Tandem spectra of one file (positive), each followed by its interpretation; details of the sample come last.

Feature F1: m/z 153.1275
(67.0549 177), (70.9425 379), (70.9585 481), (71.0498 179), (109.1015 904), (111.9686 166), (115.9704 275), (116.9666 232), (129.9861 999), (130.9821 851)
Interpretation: The ion is C10H17O+. Much of the strong signal is not assigned to this ion. Observed at 5.4 min.

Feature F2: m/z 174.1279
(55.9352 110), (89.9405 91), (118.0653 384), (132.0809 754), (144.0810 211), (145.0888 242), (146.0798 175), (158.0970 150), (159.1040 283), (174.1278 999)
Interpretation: [M+H]+ of C12H15N, probably 2,2,4-Trimethyl-1,2-dihydroquinoline, CC1=CC(C)(C)Nc2ccccc21. Observed at 5.4 min.
Peak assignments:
m/z 174.1278 C12H16N+ (precursor)
m/z 159.1040 C11H13N+•
m/z 158.0970 C11H12N+
m/z 145.0888 C10H11N+•
m/z 144.0810 C10H10N+
m/z 132.0809 C9H10N+
m/z 118.0653 C8H8N+
Chance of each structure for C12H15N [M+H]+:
2,2,4-Trimethyl-1,2-dihydroquinoline, CC1=CC(C)(C)Nc2ccccc21: 0.88
other: 0.12

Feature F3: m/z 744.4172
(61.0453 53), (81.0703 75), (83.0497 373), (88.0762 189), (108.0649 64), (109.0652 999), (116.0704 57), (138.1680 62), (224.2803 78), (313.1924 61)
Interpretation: [M+H]+ of C37H61NO14; a weak lead is Leucomycin A9, COC1C(O)CC(=O)OC(C)CC=CC=CC(O)C(C)CC(CC=O)C1OC1OC(C)C(OC2CC(C)(O)C(OC(C)=O)C(C)O2)C(N(C)C)C1O or something close to it. Class: Organooxygen compounds. Observed at 5.5 min.
Peak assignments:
m/z 116.0704 C5H10NO2+
m/z 109.0652 C7H9O+
m/z 108.0649 C3H10NO3+
m/z 88.0762 C4H10NO+
m/z 83.0497 C5H7O+
m/z 81.0703 C6H9+

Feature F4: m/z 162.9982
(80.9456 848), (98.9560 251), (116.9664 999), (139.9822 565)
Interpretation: Likely inorganic or metal-containing ion. Observed at 5.6 min.

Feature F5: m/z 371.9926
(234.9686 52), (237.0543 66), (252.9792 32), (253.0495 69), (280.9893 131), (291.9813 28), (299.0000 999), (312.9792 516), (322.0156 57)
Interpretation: Likely metal adduct ion. Observed at 5.6 min.

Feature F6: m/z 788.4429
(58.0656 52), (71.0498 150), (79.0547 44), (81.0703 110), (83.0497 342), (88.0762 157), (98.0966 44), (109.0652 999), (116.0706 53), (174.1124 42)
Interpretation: [M+H]+ of C39H65NO15; a weak lead is CCCC(=O)OC1C(C)OC(OC2C(C)OC(OC3C(CC=O)CC(C)C(O)C=CCC(C)OC(=O)CC(OC(C)=O)C3OC)C(O)C2N(C)C)CC1(C)O or something close to it. Observed at 5.7 min.
Peak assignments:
m/z 174.1124 C8H16NO3+
m/z 116.0706 C5H10NO2+
m/z 109.0652 C7H9O+
m/z 98.0966 C6H12N+
m/z 88.0762 C4H10NO+
m/z 83.0497 C5H7O+
m/z 81.0703 C6H9+
m/z 79.0547 C6H7+
m/z 71.0498 C4H7O+
m/z 58.0656 C3H8N+

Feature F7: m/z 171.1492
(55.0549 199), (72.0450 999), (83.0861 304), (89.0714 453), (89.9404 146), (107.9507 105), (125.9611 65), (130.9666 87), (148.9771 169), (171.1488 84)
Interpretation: C9H19N2O+; most likely C9H18N2O as [M+H]+. No structure assigned. Observed at 5.7 min.
Peak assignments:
m/z 171.1488 C9H19N2O+ (precursor)
m/z 89.0714 C3H9N2O+
m/z 83.0861 C6H11+
m/z 72.0450 C3H6NO+
m/z 55.0549 C4H7+
Chance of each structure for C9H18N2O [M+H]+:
3-Cyclohexyl-1,1-dimethylurea, CN(C)C(=O)NC1CCCCC1: 0.24
other: 0.76

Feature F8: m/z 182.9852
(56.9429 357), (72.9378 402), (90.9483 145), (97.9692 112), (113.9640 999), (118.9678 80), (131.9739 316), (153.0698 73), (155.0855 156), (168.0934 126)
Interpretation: Likely inorganic or metal-containing ion. Observed at 5.7 min.

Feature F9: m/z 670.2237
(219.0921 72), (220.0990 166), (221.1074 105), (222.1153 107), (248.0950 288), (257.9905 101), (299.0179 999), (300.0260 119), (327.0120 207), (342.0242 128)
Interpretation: [M+H]+ of C32H40BrN5O6; a weak lead is CC(C)CC1C(=O)N2CCCC2C2(O)OC(NC(=O)C3(O)C=C4c5cccc6[nH]c(Br)c(c56)CC4N(C)C3)(C(C)C)C(=O)N12 or something close to it. Observed at 5.7 min.
Peak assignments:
m/z 342.0242 C16H13BrN3O+
m/z 327.0120 C14H10BrN5+•
m/z 248.0950 C16H12N2O+•
m/z 222.1153 C15H14N2+•
m/z 221.1074 C15H13N2+
m/z 220.0990 C15H12N2+•
m/z 219.0921 C15H11N2+
Chance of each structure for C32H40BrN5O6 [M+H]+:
CC(C)CC1C(=O)N2CCCC2C2(O)OC(NC(=O)C3(O)C=C4c5cccc6[nH]c(Br)c(c56)CC4N(C)C3)(C(C)C)C(=O)N12: 0.24
CC(C)CC1C(=O)N2CCCC2C2(O)OC(NC(=O)C3C=C4c5cccc6[nH]c(Br)c(c56)CC4[N+](C)([O-])C3)(C(C)C)C(=O)N12: 0.12
CC(C)CC1C(=O)N2C(O)CCC2C2(O)OC(NC(=O)C3C=C4c5cccc6[nH]c(Br)c(c56)CC4N(C)C3)(C(C)C)C(=O)N12: 0.05
CC(C)CC1C(=O)N2CCCC2C2(OO)OC(NC(=O)C3C=C4c5cccc6[nH]c(Br)c(c56)CC4N(C)C3)(C(C)C)C(=O)N12: 0.04
CCC(C)C1C(=O)N2CCCC2C2(O)OC(NC(=O)C3(O)C=C4c5cccc6[nH]c(Br)c(c56)CC4N(C)C3)(C(C)C)C(=O)N12 (in silico): 0.04
other: 0.51

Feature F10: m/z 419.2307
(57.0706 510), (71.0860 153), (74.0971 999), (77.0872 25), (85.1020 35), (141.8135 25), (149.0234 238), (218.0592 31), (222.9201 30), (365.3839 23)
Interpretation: Fragments with one fitting formula: 74.0971 C4H12N+, 71.0860 C5H11+. Observed at 5.8 min.

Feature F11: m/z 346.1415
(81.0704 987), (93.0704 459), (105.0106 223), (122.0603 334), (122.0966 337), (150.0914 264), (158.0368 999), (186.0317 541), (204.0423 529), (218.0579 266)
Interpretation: [M+H]+ of C16H24ClNO5; a weak lead is COC(=O)C1(C(O)C2C=CCCC2)NC(=O)C(CCCl)C1(C)O or something close to it. Class: Carboxylic acids and derivatives. Observed at 5.8 min.
Peak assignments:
m/z 218.0579 C9H13ClNO3+
m/z 204.0423 C8H11ClNO3+
m/z 186.0317 C8H9ClNO2+
m/z 158.0368 C7H9ClNO+
m/z 150.0914 C9H12NO+
m/z 122.0966 C8H12N+
m/z 122.0603 C7H8NO+
m/z 105.0106 C4H6ClO+
m/z 93.0704 C7H9+
m/z 81.0704 C6H9+
Chance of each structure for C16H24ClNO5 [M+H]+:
COC(=O)C1(C(O)C2C=CCCC2)NC(=O)C(CCCl)C1(C)O: 0.42
other: 0.58

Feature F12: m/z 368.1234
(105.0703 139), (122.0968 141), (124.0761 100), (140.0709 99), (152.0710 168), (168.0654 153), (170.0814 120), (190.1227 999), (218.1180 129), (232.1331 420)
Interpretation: C16H24ClNNaO5+; most likely C16H24ClNO5 as [M+Na]+. No structure assigned. This scan alone may not settle the call. Observed at 5.8 min.
Peak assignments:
m/z 232.1331 C14H18NO2+
m/z 218.1180 C13H16NO2+
m/z 190.1227 C12H16NO+
m/z 170.0814 C8H12NO3+
m/z 168.0654 C8H10NO3+
m/z 152.0710 C8H10NO2+
m/z 140.0709 C7H10NO2+
m/z 124.0761 C7H10NO+
m/z 122.0968 C8H12N+
m/z 105.0703 C8H9+
Chance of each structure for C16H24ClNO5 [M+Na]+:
COC(=O)C1(C(O)C2C=CCCC2)NC(=O)C(CCCl)C1(C)O: 0.17
other: 0.83

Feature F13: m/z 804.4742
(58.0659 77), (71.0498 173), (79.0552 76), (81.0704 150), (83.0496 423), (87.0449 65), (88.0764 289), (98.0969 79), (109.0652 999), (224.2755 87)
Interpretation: Tentative composition C40H70NO15+. Observed at 5.8 min.
Peak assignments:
m/z 109.0652 C7H9O+
m/z 98.0969 C6H12N+
m/z 88.0764 C4H10NO+
m/z 87.0449 C4H7O2+
m/z 83.0496 C5H7O+
m/z 81.0704 C6H9+
m/z 79.0552 C6H7+
m/z 71.0498 C4H7O+
m/z 58.0659 C3H8N+

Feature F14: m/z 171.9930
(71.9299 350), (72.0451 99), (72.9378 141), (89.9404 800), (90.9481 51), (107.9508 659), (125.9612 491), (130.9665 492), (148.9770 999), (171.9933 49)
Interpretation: Likely inorganic or metal-containing ion. Observed at 5.8 min.

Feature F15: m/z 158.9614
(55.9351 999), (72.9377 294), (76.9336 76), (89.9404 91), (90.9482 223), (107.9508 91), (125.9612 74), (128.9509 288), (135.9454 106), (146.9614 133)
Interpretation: Likely inorganic or metal-containing ion. Observed at 5.8 min.

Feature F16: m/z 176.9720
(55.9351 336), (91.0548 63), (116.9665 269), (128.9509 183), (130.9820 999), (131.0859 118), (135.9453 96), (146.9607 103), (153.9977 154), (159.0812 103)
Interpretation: Likely inorganic or metal-containing ion. Observed at 5.8 min.

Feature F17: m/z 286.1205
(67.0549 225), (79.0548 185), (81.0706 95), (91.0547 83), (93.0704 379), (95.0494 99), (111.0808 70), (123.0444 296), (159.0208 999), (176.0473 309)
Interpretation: Formula candidates: C13H21NO4P+ 0.57. If C13H21NO4P+: fragment formulas: 176.0473 C6H11NO3P+, 159.0208 C6H8O3P+, 111.0808 C7H11O+, 95.0494 C6H7O+, 93.0704 C7H9+, 91.0547 C7H7+, 81.0706 C6H9+, 79.0548 C6H7+, 67.0549 C5H7+. Observed at 5.9 min.

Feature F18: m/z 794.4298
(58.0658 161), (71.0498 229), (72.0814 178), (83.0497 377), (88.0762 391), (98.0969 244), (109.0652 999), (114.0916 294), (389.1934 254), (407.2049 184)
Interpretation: [M+Na]+ of C39H65NO14; a weak lead is Leucomycin A5, CCCC(=O)OC1C(C)OC(OC2C(C)OC(OC3C(CC=O)CC(C)C(O)C=CC=CCC(C)OC(=O)CC(O)C3OC)C(O)C2N(C)C)CC1(C)O or something close to it. Observed at 5.9 min.
Peak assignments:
m/z 407.2049 C20H32NaO7+
m/z 389.1934 C20H30NaO6+
m/z 114.0916 C6H12NO+
m/z 109.0652 C7H9O+
m/z 98.0969 C6H12N+
m/z 88.0762 C4H10NO+
m/z 83.0497 C5H7O+
m/z 72.0814 C4H10N+
m/z 71.0498 C4H7O+
m/z 58.0658 C3H8N+
Chance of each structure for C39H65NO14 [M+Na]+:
Leucomycin A5, CCCC(=O)OC1C(C)OC(OC2C(C)OC(OC3C(CC=O)CC(C)C(O)C=CC=CCC(C)OC(=O)CC(O)C3OC)C(O)C2N(C)C)CC1(C)O: 0.24
other: 0.76

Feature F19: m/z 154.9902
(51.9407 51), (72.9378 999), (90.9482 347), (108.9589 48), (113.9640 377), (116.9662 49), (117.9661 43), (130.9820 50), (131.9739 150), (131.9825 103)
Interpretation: Likely inorganic or metal-containing ion. Observed at 5.9 min.

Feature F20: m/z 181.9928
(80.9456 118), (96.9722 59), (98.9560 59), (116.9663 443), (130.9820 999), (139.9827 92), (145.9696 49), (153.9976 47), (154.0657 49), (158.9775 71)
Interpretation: Likely inorganic or metal-containing ion. Observed at 5.9 min.

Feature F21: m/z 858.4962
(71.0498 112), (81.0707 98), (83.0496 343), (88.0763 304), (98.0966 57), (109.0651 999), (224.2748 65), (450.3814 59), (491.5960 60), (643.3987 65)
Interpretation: Fragments with one fitting formula: 109.0651 C7H9O+, 98.0966 C6H12N+, 88.0763 C4H10NO+, 83.0496 C5H7O+, 71.0498 C4H7O+. Observed at 6.0 min.

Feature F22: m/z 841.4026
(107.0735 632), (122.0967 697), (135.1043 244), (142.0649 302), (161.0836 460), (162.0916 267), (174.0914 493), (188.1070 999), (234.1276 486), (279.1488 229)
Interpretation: C46H57N4O11+; most likely C46H56N4O11 as [M+H]+. No structure assigned. This scan alone may not settle the call. Observed at 6.1 min.
Peak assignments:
m/z 279.1488 C18H19N2O+
m/z 234.1276 C17H16N+
m/z 188.1070 C12H14NO+
m/z 174.0914 C11H12NO+
m/z 162.0916 C10H12NO+
m/z 161.0836 C10H11NO+•
m/z 142.0649 C10H8N+
m/z 135.1043 C9H13N+•
m/z 122.0967 C8H12N+
m/z 107.0735 C7H9N+•
Chance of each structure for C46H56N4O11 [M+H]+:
CCC(=O)C(O)C1CN(C=O)CCc2c([nH]c3ccccc23)C(C(=O)OC)(c2cc3c(cc2OC)N(C)C2C(O)(C(=O)OC)C(OC(C)=O)C4(CC)C=CCN5CCC32C54)C1: 0.10
CCC1(O)CC2CC(C(=O)OC)(c3cc4c(cc3OC)N(C=O)C3C(O)(C(=O)OC)C(OC(C)=O)C5(CC)C=CCN6CCC43C65)c3[nH]c4ccccc4c3CC[N+]([O-])(C2)C1: 0.04
CCC1(O)CN2CCc3c([nH]c4ccccc34)C(C(=O)OC)(c3cc4c(cc3OC)N(C)C3C(O)(C(=O)OC)C(OC(C)=O)C5(CC)C=CCN6CCC43C65)CC(C2=O)C1O: 0.03
other: 0.83

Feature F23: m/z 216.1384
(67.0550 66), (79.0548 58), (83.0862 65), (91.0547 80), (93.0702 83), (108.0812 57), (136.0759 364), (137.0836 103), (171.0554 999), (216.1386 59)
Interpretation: Tentative composition C14H18NO+. Much of the strong signal is not assigned to this ion. Observed at 6.1 min.

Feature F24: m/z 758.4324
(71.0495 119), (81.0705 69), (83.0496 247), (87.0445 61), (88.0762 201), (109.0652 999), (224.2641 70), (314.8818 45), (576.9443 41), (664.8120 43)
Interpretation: C38H64NO14+; most likely C38H63NO14 as [M+H]+. No structure assigned. Observed at 6.1 min.
Peak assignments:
m/z 109.0652 C7H9O+
m/z 88.0762 C4H10NO+
m/z 87.0445 C4H7O2+
m/z 83.0496 C5H7O+
m/z 81.0705 C6H9+
m/z 71.0495 C4H7O+
Chance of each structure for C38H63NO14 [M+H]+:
Leucomycin A7, CCC(=O)OC1C(C)OC(OC2C(C)OC(OC3C(CC=O)CC(C)C(O)C=CC=CCC(C)OC(=O)CC(O)C3OC)C(O)C2N(C)C)CC1(C)O: 0.19
CCC(=O)OC1CC(=O)OC(C)CC=CC=CC(O)C(C)CC(CC=O)C(OC2OC(C)C(OC3CC(C)(O)C(O)C(C)O3)C(N(C)C)C2O)C1OC: 0.05
other: 0.76

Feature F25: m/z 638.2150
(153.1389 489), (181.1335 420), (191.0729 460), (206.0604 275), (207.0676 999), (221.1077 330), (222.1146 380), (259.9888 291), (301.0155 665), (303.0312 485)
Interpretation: Fragments with one fitting formula: 153.1389 C9H17N2+. Observed at 6.1 min.

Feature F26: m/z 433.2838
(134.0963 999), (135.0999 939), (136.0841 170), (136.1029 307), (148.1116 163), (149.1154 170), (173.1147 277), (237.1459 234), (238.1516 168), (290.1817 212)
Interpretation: Fragments with one fitting formula: 134.0963 C9H12N+. Observed at 6.2 min.

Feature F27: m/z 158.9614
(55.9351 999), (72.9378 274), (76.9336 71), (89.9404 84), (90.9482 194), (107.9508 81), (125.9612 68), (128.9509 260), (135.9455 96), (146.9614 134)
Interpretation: Likely inorganic or metal-containing ion. Observed at 6.2 min.

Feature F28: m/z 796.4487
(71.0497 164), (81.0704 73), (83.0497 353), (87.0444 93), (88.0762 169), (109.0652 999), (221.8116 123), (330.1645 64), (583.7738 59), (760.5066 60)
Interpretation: C41H66NO14+; most likely C41H65NO14 as [M+H]+. No structure assigned. Class: Carboxylic acids and derivatives. Observed at 6.2 min.
Peak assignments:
m/z 109.0652 C7H9O+
m/z 88.0762 C4H10NO+
m/z 87.0444 C4H7O2+
m/z 83.0497 C5H7O+
m/z 81.0704 C6H9+
m/z 71.0497 C4H7O+
Chance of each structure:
CCCC(=O)OC1C(C)OC(OC2C(C)OC(OC3C(CC=O)CC(C)=CC=CC=CCC(C)OC(=O)CC(OC(C)=O)C3OC)C(O)C2N(C)C)CC1(C)O as [M+H]+ (in silico): 0.07
Leucomycin V, 3-acetate 4B-butanoate, CCCC(=O)OC1C(C)OC(OC2C(C)OC(OC3C(CC=O)CC(C)C(O)C=CC=CCC(C)OC(=O)CC(OC(C)=O)C3OC)C(O)C2N(C)C)CC1(C)O as [M+H-H2O]+: 0.04
midecamycin, CCC(=O)OC1CC(=O)OC(C)CC=CC=CC(O)C(C)CC(CC=O)C(OC2OC(C)C(OC3CC(C)(O)C(OC(=O)CC)C(C)O3)C(N(C)C)C2O)C1OC as [M+H-H2O]+: 0.04
other: 0.85

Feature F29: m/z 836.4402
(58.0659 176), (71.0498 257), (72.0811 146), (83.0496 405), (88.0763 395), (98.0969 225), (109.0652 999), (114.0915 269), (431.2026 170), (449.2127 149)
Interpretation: [M+Na]+ of C41H67NO15; probably midecamycin, CCC(=O)OC1CC(=O)OC(C)CC=CC=CC(O)C(C)CC(CC=O)C(OC2OC(C)C(OC3CC(C)(O)C(OC(=O)CC)C(C)O3)C(N(C)C)C2O)C1OC or a near isomer. Observed at 6.2 min.
Peak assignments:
m/z 449.2127 C31H29O3+
m/z 431.2026 C31H27O2+
m/z 114.0915 C6H12NO+
m/z 109.0652 C7H9O+
m/z 98.0969 C6H12N+
m/z 88.0763 C4H10NO+
m/z 83.0496 C5H7O+
m/z 72.0811 C4H10N+
m/z 71.0498 C4H7O+
m/z 58.0659 C3H8N+
Chance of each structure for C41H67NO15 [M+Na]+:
Leucomycin V, 3-acetate 4B-butanoate, CCCC(=O)OC1C(C)OC(OC2C(C)OC(OC3C(CC=O)CC(C)C(O)C=CC=CCC(C)OC(=O)CC(OC(C)=O)C3OC)C(O)C2N(C)C)CC1(C)O: 0.20
CCCC(=O)OC1C(C)OC(OC2C(C)OC(OC3C(CC=O)CC(C)C(OC(C)=O)C=CC=CCC(C)OC(=O)CC(O)C3OC)C(O)C2N(C)C)CC1(C)O: 0.08
midecamycin, CCC(=O)OC1CC(=O)OC(C)CC=CC=CC(O)C(C)CC(CC=O)C(OC2OC(C)C(OC3CC(C)(O)C(OC(=O)CC)C(C)O3)C(N(C)C)C2O)C1OC: 0.07
other: 0.65

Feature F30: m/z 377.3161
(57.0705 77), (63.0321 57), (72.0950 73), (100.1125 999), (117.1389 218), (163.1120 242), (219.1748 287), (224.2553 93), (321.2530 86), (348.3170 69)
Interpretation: Tentatively CC(C)(C)c1cc(CCC(=O)NCCCCCCN)cc(C(C)(C)C)c1O (C23H40N2O2, [M+H]+). Class: Benzene and substituted derivatives. Observed at 6.4 min.
Peak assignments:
m/z 219.1748 C15H23O+
m/z 163.1120 C11H15O+
m/z 117.1389 C6H17N2+
m/z 100.1125 C6H14N+
m/z 57.0705 C4H9+
Chance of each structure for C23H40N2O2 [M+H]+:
CC(C)(C)c1cc(CCC(=O)NCCCCCCN)cc(C(C)(C)C)c1O: 0.67
other: 0.33

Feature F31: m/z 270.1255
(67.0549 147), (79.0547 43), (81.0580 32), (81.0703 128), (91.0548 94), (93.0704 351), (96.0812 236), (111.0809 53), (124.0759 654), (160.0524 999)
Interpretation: C14H21ClNO2+; most likely C14H20ClNO2 as [M+H]+. No structure assigned. Observed at 6.4 min.
Peak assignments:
m/z 160.0524 C7H11ClNO+
m/z 124.0759 C7H10NO+
m/z 111.0809 C7H11O+
m/z 96.0812 C6H10N+
m/z 93.0704 C7H9+
m/z 91.0548 C7H7+
m/z 81.0703 C6H9+
m/z 79.0547 C6H7+
m/z 67.0549 C5H7+
Chance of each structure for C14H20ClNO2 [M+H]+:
CC1=C(CCCl)C(=O)NC1C(O)C1C=CCCC1: 0.34
other: 0.66

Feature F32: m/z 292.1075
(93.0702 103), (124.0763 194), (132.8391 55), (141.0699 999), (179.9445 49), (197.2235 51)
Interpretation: Tentative composition C14H20ClNNaO2+. Another ion of the same compound would help confirm this. Observed at 6.4 min.
Peak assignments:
m/z 141.0699 C11H9+
m/z 124.0763 C7H10NO+
m/z 93.0702 C7H9+

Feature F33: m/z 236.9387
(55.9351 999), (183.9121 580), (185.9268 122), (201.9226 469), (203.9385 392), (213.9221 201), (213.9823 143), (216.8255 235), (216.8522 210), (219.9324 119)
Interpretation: Likely inorganic or metal-containing ion. Observed at 6.4 min.

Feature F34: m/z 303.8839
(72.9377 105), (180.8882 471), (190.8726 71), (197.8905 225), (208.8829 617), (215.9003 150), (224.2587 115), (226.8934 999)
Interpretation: Likely inorganic or metal-containing ion. Observed at 6.4 min.

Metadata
Mass spectrometer: Q Exactive HF
Preparation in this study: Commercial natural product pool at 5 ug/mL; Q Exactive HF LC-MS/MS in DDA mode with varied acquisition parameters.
This injection: method: DDA, NCE 50; dose: 5 ug/mL; material: commercial natural products pool
Dataset: LC-MS/MS DDA Method Optimization Natural Products
